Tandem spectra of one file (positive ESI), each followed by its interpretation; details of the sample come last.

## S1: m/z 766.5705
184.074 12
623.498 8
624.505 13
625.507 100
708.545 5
Best ion formula, uncertain: C44H81NO7P+. Elutes at 6.3 min.

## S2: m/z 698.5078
309.242 30 C19H33O3+
311.257 19 C19H35O3+
313.274 5 C19H37O3+
335.259 2 C21H35O3+
386.246 2 C20H37NO4P+
388.261 10 C20H39NO4P+
390.276 16 C20H41NO4P+
432.247 2
434.262 2
557.491 19 C37H65O3+
680.497 2 C39H71NO6P+
681.470 3
698.508 100 precursor
Tentatively the lipid PE O-34:4 (C39H72NO7P, [M+H]+). (p = 0.50). Elutes at 6.4 min.

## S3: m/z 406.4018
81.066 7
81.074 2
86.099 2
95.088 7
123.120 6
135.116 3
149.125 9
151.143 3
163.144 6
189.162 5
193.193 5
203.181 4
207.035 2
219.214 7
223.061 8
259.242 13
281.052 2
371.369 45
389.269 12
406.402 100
Precursor loses H2O + NH3 to 371.369. Low-mass fragments fit 163.144 C7H19N2O2+. No formula scored well. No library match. Elutes at 6.5 min.

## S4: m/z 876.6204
184.073 5
264.266 10
598.592 12
603.528 7
616.594 27
691.640 4 C45H87O2S+
778.652 100 C47H88NO7+
796.664 24 C47H90NO8+
858.614 6 C47H88NO10S+
876.625 78 precursor
Tentatively the lipid SHexCer 41:2;O2 (C47H89NO11S, [M+H]+). (p = 0.50). Elutes at 6.5 min.

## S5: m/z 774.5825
184.073 9 C10H11NNaO+
338.305 18
339.289 100
387.287 10
436.281 6
506.286 5
589.550 11 C37H74NaO3+
633.522 7
716.554 5
Likely the lipid HexCer 38:3;O2 (C44H81NO8, [M+Na]+). This ion alone may not settle the call. (p = 0.79). Elutes at 6.6 min.

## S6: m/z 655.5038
406.403 5 C27H52NO+
448.414 14 C29H54NO2+
525.443 100
637.492 43
655.501 26 precursor
Best ion formula, uncertain: C37H71N2O5S+. (p = 0.53). Elutes at 6.6 min.

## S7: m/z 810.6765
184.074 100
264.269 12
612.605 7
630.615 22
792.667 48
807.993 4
Precursor loses H2O to 792.667, C6H12O6 to 630.615. No formula scored well. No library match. Elutes at 6.7 min.

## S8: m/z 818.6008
184.074 26 C5H15NO4P+
677.548 3
760.580 70
818.603 100 precursor
Tentatively the lipid PC O-40:7 (C48H84NO7P, [M+H]+). (p = 0.70). Elutes at 6.7 min.

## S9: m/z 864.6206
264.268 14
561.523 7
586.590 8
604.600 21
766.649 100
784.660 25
Composition C46H90NO11S+; not identified further. Elutes at 6.7 min.

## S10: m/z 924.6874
264.268 5 C18H34N+
612.608 7
630.614 21 C37H80N3O4+
648.626 4
792.666 100
809.667 4
810.675 38
890.634 69
Best ion formula, uncertain: C48H98N3O11S+. This ion alone may not settle the call. (p = 0.89). Elutes at 6.8 min.

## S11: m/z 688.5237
279.267 1 C19H35O+
293.281 1
299.257 16 C18H35O3+
311.256 21
313.273 10 C19H37O3+
325.271 22
339.286 1
364.259 9 C18H39NO4P+
376.257 6
378.274 10 C19H41NO4P+
390.275 9 C20H41NO4P+
434.263 1
448.278 1
547.505 20
670.518 2 C38H73NO6P+
688.523 100 precursor
Composition C38H75NO7P+; not identified further. (p = 1.00). Elutes at 7.0 min.

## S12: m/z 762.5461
125.000 4 C2H6O4P+
184.073 100 C5H15NO4P+
185.076 45
186.078 20
378.276 6
385.273 12
760.141 8
Best ion formula, uncertain: C44H77NO7P+. (p = 0.78). Elutes at 7.0 min.

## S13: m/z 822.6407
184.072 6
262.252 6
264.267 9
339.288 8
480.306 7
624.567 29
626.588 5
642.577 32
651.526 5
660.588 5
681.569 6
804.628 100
Composition C48H88NO9+; not identified further. Elutes at 7.0 min.

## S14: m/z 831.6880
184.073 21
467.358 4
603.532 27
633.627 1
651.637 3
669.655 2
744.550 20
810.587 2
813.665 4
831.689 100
Best ion formula, uncertain: C47H96N2O7P+. Elutes at 7.1 min.

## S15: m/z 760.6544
125.001 9 C2H6O4P+
184.074 100 C5H15NO4P+
184.964 7
185.075 6
496.337 5
758.144 15
Best ion formula, uncertain: C44H91NO6P+. Likely class: Glycerophospholipids. (p = 0.60). Elutes at 7.1 min.

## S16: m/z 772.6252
184.074 8
252.269 9 C17H34N+
264.268 28 C18H34N+
282.279 6 C18H36NO+
328.321 6 C20H42NO2+
562.553 21 C37H72NO2+
574.552 72 C38H72NO2+
576.568 14 C38H74NO2+
592.562 94
610.574 12 C38H76NO4+
754.612 100
772.617 47
Composition C44H86NO9+; not identified further. Likely class: Fatty Acyls. (p = 1.00). Elutes at 7.3 min.

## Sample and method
Organism or sample type: Mus musculus
Study design: Male mice of three strains (BKS, BL6, BTBR) with wild-type or db/+ or ob/+ genotypes were fed a control diet or a 54% lard high-fat diet for about 32 weeks. Lipidomics of sciatic nerve was used to find lipid changes linked to diet-induced peripheral neuropathy.
Run details: strain: BL6 (C57BL/6J); genotype: wild type; treatment: control diet; method: QTOF positive mode; time: 36 weeks of age; material: sciatic nerve
Title: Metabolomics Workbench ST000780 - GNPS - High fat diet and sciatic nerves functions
